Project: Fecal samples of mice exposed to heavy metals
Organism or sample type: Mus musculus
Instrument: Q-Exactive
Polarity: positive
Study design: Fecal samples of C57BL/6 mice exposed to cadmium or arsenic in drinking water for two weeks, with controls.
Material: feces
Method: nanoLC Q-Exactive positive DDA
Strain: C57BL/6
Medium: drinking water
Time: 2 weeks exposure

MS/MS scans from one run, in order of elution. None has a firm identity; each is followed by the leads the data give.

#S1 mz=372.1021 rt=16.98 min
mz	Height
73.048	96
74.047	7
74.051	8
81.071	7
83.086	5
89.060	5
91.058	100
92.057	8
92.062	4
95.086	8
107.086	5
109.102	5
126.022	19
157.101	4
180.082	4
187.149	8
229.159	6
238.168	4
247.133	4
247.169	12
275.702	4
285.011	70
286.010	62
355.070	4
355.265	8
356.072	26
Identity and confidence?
Likely metal adduct ion. Estimated probability 0.93.

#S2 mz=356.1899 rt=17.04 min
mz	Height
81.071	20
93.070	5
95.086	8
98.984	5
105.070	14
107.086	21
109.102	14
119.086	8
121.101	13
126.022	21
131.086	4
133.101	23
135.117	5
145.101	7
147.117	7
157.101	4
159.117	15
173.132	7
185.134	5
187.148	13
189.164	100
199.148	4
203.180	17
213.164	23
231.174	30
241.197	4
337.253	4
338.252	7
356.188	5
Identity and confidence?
Tentative composition C18H30NO4S+. Estimated probability 0.81.
Peak formulas, by exact mass: 356.188 = precursor; 231.174 = C16H23O+; 213.164 = C16H21+; 203.180 = C15H23+; 199.148 = C15H19+; 189.164 = C14H21+; 187.148 = C14H19+; 185.134 = C14H17+; 173.132 = C13H17+; 159.117 = C12H15+; 157.101 = C12H13+; 147.117 = C11H15+; 145.101 = C11H13+; 135.117 = C10H15+; 133.101 = C10H13+; 131.086 = C10H11+; 126.022 = C2H8NO3S+; 121.101 = C9H13+; 119.086 = C9H11+; 109.102 = C8H13+; 107.086 = C8H11+; 105.070 = C8H9+; 95.086 = C7H11+; 93.070 = C7H9+; 81.071 = C6H9+

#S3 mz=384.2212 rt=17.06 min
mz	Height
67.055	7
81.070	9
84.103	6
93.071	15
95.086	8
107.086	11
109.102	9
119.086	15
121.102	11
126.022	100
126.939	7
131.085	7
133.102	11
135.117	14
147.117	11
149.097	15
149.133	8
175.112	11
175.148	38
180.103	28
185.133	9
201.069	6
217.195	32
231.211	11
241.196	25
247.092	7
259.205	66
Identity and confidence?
Tentatively the lipid FA 18:4 amide of taurine (C20H33NO4S, [M+H]+). Estimated probability 0.58.
Peak formulas, by exact mass: 259.205 = C18H27O+; 241.196 = C18H25+; 231.211 = C17H27+; 217.195 = C16H25+; 185.133 = C14H17+; 180.103 = C10H14NO2+; 175.148 = C13H19+; 175.112 = C12H15O+; 149.133 = C11H17+; 149.097 = C10H13O+; 147.117 = C11H15+; 135.117 = C10H15+; 133.102 = C10H13+; 131.085 = C10H11+; 126.022 = C2H8NO3S+; 121.102 = C9H13+; 119.086 = C9H11+; 109.102 = C8H13+; 107.086 = C8H11+; 95.086 = C7H11+; 93.071 = C7H9+; 81.070 = C6H9+; 67.055 = C5H7+

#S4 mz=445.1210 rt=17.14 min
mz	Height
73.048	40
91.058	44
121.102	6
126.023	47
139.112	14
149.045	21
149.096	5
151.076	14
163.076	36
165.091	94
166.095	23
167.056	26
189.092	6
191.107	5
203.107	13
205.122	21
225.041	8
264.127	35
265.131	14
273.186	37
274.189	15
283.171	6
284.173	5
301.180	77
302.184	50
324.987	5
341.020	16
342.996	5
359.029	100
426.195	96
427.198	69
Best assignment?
Likely metal adduct ion. Estimated probability 0.74.

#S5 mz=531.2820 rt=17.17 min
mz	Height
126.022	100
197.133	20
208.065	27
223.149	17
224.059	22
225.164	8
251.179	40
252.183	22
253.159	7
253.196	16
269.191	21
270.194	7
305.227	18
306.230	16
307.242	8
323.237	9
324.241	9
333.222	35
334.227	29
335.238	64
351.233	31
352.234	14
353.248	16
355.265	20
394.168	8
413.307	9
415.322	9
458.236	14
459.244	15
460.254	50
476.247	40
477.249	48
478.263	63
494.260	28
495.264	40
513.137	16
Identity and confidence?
Tentative composition C26H44NO8S+. The selected precursor is its M+1 isotope peak. Estimated probability 0.69.

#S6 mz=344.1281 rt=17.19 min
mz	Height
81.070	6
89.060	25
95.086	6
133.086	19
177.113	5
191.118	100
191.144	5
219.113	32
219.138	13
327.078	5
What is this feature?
By mass alone: 95.086 C7H11+, 89.060 C4H9O2+, 81.070 C6H9+. Ranked ion formulas (unconfirmed): C14H22N3O5S+ (93% of fragment height).

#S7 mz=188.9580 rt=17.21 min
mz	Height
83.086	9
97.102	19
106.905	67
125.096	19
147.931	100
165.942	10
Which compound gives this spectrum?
Likely inorganic or metal-containing ion. Estimated probability 0.80.

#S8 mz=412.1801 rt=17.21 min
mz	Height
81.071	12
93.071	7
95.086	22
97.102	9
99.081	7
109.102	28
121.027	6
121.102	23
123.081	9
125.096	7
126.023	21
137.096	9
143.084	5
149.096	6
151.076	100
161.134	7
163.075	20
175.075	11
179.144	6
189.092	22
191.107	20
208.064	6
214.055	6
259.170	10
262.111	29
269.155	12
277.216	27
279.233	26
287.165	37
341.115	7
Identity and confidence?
By mass alone: 161.134 C12H17+, 123.081 C8H11O+, 121.102 C9H13+, 109.102 C8H13+, 99.081 C6H11O+, 97.102 C7H13+, 95.086 C7H11+, 93.071 C7H9+, 81.071 C6H9+. Ranked ion formulas (unconfirmed): C20H30NO6S+ (94% of fragment height).

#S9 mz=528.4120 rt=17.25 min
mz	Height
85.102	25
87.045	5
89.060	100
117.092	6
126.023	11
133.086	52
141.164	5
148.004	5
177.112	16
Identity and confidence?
Tentatively CCCCCCCCCCOCCOCCOCCOCCOCCOCCOCCOCCO or a related isomer (C26H54O9, [M+NH4]+). Class: Organooxygen compounds. Estimated probability 0.69.
Peak formulas, by exact mass: 177.112 = C8H17O4+; 141.164 = C10H21+; 133.086 = C6H13O3+; 117.092 = C6H13O2+; 89.060 = C4H9O2+; 87.045 = C4H7O2+; 85.102 = C6H13+
Structure candidates for C26H54O9 [M+NH4]+, most likely first: CCCCCCCCCCOCCOCCOCCOCCOCCOCCOCCOCCO, p=0.69; other, p=0.31

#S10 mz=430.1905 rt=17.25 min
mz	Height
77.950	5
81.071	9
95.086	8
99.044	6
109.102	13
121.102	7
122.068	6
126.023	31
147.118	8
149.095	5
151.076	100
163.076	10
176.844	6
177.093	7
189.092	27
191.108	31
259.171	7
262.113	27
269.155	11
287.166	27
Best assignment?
By mass alone: 147.118 C11H15+, 121.102 C9H13+, 109.102 C8H13+, 95.086 C7H11+, 81.071 C6H9+. Ranked ion formulas (unconfirmed): C20H32NO7S+ (88% of fragment height).

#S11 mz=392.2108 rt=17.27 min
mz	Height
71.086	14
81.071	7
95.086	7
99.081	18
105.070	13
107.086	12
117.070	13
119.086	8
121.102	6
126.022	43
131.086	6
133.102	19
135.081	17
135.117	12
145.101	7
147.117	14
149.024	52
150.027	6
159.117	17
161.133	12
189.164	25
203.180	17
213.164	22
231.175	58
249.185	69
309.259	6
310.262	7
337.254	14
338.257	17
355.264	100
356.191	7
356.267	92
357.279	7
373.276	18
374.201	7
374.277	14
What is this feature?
By mass alone: 161.133 C12H17+, 159.117 C12H15+, 147.117 C11H15+, 145.101 C11H13+, 135.117 C10H15+, 133.102 C10H13+, 131.086 C10H11+, 121.102 C9H13+, 119.086 C9H11+, 117.070 C9H9+, 107.086 C8H11+, 105.070 C8H9+, 99.081 C6H11O+, 95.086 C7H11+, 81.071 C6H9+, 71.086 C5H11+.

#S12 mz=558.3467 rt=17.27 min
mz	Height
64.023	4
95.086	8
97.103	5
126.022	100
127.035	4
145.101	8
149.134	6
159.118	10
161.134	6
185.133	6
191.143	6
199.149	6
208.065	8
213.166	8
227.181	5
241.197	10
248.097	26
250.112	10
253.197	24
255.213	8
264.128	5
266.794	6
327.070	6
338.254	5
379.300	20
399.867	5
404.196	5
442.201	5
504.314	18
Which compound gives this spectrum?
Tentatively CC(CCCC(C)C1CCC2C3C(O)CC4CC(O)CC(O)C4(C)C3CCC12C)C(=O)NCCS(=O)(=O)O or a related isomer (C29H51NO7S, [M+H]+). Estimated probability 0.51.
Peak formulas, by exact mass: 504.314 = C29H46NO4S+; 379.300 = C27H39O+; 264.128 = C11H22NO4S+; 255.213 = C19H27+; 253.197 = C19H25+; 250.112 = C10H20NO4S+; 248.097 = C10H18NO4S+; 241.197 = C18H25+; 227.181 = C17H23+; 213.166 = C16H21+; 208.065 = C7H14NO4S+; 199.149 = C15H19+; 191.143 = C13H19O+; 185.133 = C14H17+; 161.134 = C12H17+; 159.118 = C12H15+; 149.134 = C11H17+; 145.101 = C11H13+; 126.022 = C2H8NO3S+; 95.086 = C7H11+
Structure candidates for C29H51NO7S [M+H]+, most likely first: CC(CCCC(C)C1CCC2C3C(O)CC4CC(O)CC(O)C4(C)C3CCC12C)C(=O)NCCS(=O)(=O)O, p=0.11; CC(CCCC(C)C1CCC2C3C(O)CC4CC(O)CCC4(C)C3CC(O)C12C)C(=O)NCCS(=O)(=O)O, p=0.09; CC(CCCC(C)C1C(O)CC2C3C(O)CC4CC(O)CCC4(C)C3CCC21C)C(=O)NCCS(=O)(=O)O (in silico), p=0.05; other, p=0.75

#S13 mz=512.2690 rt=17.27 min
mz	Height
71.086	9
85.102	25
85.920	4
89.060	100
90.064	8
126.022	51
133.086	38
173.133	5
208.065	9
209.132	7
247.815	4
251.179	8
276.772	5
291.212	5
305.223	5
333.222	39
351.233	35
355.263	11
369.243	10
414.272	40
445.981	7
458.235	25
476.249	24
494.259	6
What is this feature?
Tentative composition C26H42NO7S+. Estimated probability 0.79.
Peak formulas, by exact mass: 494.259 = C26H40NO6S+; 476.249 = C26H38NO5S+; 458.235 = C23H38O7S+•; 369.243 = C24H33O3+; 355.263 = C24H35O2+; 351.233 = C24H31O2+; 333.222 = C24H29O+; 251.179 = C19H23+; 209.132 = C16H17+; 208.065 = C7H14NO4S+; 173.133 = C13H17+; 126.022 = C2H8NO3S+; 85.102 = C6H13+; 71.086 = C5H11+

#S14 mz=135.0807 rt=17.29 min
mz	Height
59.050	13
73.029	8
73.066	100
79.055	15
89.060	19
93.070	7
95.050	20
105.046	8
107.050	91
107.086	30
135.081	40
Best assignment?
Composition C9H11O+; not identified further. Estimated probability 1.00.
Peak formulas, by exact mass: 135.081 = precursor; 107.086 = C8H11+; 107.050 = C7H7O+; 95.050 = C6H7O+; 93.070 = C7H9+; 79.055 = C6H7+; 59.050 = C3H7O+

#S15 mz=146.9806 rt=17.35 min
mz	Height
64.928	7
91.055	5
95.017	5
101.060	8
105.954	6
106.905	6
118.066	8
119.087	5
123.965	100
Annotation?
Likely inorganic or metal-containing ion. Estimated probability 0.80.

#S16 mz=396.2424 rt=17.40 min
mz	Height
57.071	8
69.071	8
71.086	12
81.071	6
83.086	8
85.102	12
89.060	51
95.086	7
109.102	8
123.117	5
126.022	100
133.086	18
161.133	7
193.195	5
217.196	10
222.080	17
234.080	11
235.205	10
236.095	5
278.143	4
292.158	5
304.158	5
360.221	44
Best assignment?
Ion C18H38NO6S+, likely [M+H]+ of C18H37NO6S; structure open. Estimated probability 0.79.
Peak formulas, by exact mass: 360.221 = C18H34NO4S+; 292.158 = C13H26NO4S+; 278.143 = C12H24NO4S+; 236.095 = C9H18NO4S+; 235.205 = C16H27O+; 222.080 = C8H16NO4S+; 217.196 = C16H25+; 193.195 = C14H25+; 161.133 = C12H17+; 133.086 = C6H13O3+; 126.022 = C2H8NO3S+; 123.117 = C9H15+; 109.102 = C8H13+; 95.086 = C7H11+; 89.060 = C4H9O2+; 85.102 = C6H13+; 83.086 = C6H11+; 81.071 = C6H9+; 71.086 = C5H11+; 69.071 = C5H9+; 57.071 = C4H9+
Structure candidates for C18H37NO6S [M+H]+, most likely first: O=C(CCCCCCCCC(O)CCCCCCO)NCCS(=O)(=O)O (in silico), p=0.13; CCCCCCCCCC(O)(CO)CCC(C)C(=O)NCCS(=O)(=O)O (in silico), p=0.03; other, p=0.84
